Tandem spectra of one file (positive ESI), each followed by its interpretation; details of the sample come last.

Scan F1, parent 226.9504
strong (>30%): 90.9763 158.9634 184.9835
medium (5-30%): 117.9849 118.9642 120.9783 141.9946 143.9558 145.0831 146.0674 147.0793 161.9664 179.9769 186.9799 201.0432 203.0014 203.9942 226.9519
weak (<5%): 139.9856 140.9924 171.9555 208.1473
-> Likely inorganic or metal-containing ion. A better scan would help confirm this. Elutes at 14.2 min.

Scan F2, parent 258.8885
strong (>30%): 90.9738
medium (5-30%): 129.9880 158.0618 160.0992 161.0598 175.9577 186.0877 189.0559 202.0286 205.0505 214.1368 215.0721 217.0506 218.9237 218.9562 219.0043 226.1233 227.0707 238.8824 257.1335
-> Likely salt cluster ion: CH5O4Cl2Na3K+. A better scan would help confirm this. Elutes at 14.2 min.

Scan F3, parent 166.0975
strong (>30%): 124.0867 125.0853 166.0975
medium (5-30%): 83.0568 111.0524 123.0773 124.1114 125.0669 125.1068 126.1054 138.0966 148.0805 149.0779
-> Ion formula probably C8H12N3O+. A better scan would help confirm this. Elutes at 14.2 min.

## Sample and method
Organism or sample type: Citrus sinensis
Instrument: maXis 4G
Preparation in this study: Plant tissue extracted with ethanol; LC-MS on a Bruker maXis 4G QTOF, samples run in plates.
Run details: genotype: rootstock: Cleopatra Mandarin; material: Leaf; hlb disease rating: 4; strain: Temple
Data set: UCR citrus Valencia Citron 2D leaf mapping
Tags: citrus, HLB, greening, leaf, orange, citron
